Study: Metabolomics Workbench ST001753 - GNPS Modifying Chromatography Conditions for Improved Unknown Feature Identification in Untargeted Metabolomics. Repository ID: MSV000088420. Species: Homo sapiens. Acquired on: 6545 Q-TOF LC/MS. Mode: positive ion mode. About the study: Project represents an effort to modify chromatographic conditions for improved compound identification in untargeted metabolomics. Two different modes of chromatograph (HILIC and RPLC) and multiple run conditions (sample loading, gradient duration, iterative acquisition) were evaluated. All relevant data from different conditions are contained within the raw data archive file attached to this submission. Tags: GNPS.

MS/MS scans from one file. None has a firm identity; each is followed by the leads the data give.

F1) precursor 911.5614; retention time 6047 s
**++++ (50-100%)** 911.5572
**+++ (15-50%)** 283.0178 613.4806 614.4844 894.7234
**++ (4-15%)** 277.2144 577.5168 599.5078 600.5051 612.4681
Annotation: Best ion formula, uncertain: C47H85NaO13P+.
Fragment ions: 911.5572 C47H85NaO13P+ precursor; 283.0178 C6H13NaO9P+; 277.2144 C16H30NaO2+

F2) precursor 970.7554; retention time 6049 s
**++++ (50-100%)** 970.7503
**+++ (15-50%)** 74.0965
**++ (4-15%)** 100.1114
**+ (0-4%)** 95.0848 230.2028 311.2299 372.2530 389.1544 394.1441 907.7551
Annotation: A weak lead: Hex2Cer 43:1;O2, C55H105NO13, [M+H-H2O]+.
Fragment ions: 970.7503 C55H104NO12+ precursor; 372.2530 C23H34NO3+; 100.1114 C6H14N+; 95.0848 C7H11+; 74.0965 C4H12N+

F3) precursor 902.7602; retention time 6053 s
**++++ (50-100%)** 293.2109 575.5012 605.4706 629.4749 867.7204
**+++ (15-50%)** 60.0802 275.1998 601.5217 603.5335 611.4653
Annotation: Neutral losses: H2O + NH3 to 867.7204. By mass alone: 60.0802 C3H10N+. No confident formula. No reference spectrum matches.

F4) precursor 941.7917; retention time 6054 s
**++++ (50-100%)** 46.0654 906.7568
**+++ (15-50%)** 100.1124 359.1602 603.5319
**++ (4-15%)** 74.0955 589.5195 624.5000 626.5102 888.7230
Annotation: By mass alone: 46.0654 C2H8N+. No confident formula. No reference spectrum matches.

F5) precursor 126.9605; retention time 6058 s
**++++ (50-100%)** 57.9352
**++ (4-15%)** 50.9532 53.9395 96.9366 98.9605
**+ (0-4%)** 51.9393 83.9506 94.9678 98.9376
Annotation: Reads as inorganic or metal-containing ion.

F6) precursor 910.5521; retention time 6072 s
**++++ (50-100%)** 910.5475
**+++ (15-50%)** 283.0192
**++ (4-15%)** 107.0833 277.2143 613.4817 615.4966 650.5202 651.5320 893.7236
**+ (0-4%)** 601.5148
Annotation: No confident formula. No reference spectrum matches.

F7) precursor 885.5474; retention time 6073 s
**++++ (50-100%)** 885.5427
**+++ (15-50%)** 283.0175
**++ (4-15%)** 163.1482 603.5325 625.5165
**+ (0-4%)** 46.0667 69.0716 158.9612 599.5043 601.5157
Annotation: By mass alone: 163.1482 C12H19+. No confident formula. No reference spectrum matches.

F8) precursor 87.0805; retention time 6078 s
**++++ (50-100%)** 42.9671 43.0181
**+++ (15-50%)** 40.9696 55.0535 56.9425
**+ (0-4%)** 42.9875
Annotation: Likely formula C5H10O ([M+H]+, ion C5H11O+).

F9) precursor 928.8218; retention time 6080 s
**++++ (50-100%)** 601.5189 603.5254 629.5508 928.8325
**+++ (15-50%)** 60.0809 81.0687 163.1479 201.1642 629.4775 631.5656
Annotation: By mass alone: 163.1479 C12H19+, 60.0809 C3H10N+. No confident formula. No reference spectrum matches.

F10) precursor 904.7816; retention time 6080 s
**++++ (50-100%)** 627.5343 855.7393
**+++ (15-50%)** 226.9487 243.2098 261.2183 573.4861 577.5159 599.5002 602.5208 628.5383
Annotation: No confident formula. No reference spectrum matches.

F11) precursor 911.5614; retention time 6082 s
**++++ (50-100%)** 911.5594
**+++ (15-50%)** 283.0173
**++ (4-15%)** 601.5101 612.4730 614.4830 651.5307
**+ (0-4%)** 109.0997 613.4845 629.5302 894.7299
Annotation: Best ion formula, uncertain: C47H85NaO13P+.
Fragment ions: 911.5594 C47H85NaO13P+ precursor; 629.5302 C44H69O2+; 614.4830 C39H67O3P+•

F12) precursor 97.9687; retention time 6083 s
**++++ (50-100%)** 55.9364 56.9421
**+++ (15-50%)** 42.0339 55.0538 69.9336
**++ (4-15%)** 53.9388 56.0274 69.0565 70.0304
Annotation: Reads as inorganic or metal-containing ion.

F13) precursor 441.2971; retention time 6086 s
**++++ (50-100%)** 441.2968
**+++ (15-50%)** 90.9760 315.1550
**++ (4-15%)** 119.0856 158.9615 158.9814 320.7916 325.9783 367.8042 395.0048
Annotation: Best ion formula, uncertain: C26H42NaO4+.

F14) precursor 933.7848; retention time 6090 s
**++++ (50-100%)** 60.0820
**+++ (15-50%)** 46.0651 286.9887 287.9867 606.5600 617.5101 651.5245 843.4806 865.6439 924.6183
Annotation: By mass alone: 46.0651 C2H8N+. No confident formula. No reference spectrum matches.

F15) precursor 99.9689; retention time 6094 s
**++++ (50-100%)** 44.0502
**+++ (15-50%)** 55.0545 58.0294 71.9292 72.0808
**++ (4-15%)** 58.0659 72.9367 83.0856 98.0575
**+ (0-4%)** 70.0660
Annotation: No confident formula. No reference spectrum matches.

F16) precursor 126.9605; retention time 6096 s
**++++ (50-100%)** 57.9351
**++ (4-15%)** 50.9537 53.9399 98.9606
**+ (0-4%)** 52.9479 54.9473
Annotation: Reads as inorganic or metal-containing ion.

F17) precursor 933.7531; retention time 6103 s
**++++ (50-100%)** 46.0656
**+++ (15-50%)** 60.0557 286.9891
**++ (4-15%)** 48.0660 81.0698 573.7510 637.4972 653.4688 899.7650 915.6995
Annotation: Neutral losses: H2S to 899.7650. By mass alone: 81.0698 C6H9+. No confident formula. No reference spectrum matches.

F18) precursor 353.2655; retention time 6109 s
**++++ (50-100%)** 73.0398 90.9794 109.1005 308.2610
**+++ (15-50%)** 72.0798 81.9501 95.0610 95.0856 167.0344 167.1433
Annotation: By mass alone: 109.1005 C8H13+, 95.0856 C7H11+, 73.0398 C2H5N2O+. No confident formula. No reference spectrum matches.

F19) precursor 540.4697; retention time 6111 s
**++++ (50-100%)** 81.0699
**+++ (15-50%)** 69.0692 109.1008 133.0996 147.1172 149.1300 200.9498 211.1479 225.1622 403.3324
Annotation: By mass alone: 109.1008 C8H13+, 81.0699 C6H9+. No confident formula. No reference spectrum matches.

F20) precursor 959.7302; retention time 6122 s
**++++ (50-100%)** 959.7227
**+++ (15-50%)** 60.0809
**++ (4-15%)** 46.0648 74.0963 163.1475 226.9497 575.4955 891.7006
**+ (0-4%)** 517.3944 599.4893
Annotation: By mass alone: 163.1475 C12H19+, 74.0963 C4H12N+, 60.0809 C3H10N+, 46.0648 C2H8N+. No confident formula. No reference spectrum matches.

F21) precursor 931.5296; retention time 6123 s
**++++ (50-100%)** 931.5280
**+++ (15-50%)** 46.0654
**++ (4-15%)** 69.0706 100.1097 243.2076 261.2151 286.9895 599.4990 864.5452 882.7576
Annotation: By mass alone: 46.0654 C2H8N+. No confident formula. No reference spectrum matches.

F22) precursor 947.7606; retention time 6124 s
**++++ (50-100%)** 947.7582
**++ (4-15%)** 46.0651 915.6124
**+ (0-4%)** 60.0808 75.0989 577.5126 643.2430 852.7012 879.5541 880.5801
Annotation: By mass alone: 60.0808 C3H10N+, 46.0651 C2H8N+. No confident formula. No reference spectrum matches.

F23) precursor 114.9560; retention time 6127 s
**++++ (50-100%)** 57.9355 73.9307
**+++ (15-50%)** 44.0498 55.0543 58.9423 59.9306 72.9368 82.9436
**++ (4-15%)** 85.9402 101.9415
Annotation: Reads as inorganic or metal-containing ion.

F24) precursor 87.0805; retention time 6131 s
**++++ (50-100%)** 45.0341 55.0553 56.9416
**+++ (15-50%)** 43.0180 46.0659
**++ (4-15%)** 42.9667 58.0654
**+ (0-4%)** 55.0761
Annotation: Likely formula C5H10O ([M+H]+, ion C5H11O+).

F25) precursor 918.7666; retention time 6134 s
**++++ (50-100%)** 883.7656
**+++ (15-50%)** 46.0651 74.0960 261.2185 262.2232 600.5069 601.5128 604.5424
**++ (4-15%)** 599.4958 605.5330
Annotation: By mass alone: 74.0960 C4H12N+, 46.0651 C2H8N+. No confident formula. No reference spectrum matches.

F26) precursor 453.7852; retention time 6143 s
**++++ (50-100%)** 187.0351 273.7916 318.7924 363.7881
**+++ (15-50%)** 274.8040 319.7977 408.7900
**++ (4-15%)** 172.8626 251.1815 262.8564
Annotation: Reads as inorganic or metal-containing ion.

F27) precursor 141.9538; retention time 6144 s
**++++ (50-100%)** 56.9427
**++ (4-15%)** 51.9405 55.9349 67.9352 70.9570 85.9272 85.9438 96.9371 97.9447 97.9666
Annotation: Reads as inorganic or metal-containing ion.

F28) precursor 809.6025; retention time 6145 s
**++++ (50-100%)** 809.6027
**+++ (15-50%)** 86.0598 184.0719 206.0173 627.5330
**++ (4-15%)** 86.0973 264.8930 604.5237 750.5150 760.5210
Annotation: By mass alone: 86.0598 C4H8NO+. No confident formula. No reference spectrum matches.

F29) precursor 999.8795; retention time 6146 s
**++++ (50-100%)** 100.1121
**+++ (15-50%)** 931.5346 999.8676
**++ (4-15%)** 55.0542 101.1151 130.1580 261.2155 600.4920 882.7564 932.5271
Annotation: By mass alone: 100.1121 C6H14N+, 55.0542 C4H7+. No confident formula. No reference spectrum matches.

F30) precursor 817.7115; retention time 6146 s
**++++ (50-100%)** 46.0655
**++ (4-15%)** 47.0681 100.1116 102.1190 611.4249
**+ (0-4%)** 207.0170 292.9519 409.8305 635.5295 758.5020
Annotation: By mass alone: 100.1116 C6H14N+, 46.0655 C2H8N+. No confident formula. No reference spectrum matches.

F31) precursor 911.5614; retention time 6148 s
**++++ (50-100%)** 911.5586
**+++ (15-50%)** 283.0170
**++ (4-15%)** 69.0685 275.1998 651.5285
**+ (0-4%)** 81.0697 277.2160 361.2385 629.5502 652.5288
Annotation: Best ion formula, uncertain: C47H85NaO13P+.

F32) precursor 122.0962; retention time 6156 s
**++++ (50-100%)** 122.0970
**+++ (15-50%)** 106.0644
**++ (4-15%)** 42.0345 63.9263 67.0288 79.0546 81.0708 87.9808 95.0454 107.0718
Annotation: The ion is C8H12N+.

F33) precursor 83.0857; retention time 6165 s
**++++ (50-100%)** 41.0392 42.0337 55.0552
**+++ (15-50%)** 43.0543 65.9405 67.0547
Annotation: The ion is C6H11+.

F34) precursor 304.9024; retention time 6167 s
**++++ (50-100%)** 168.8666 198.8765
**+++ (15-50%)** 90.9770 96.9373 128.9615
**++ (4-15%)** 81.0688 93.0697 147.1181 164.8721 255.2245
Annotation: Reads as inorganic or metal-containing ion.
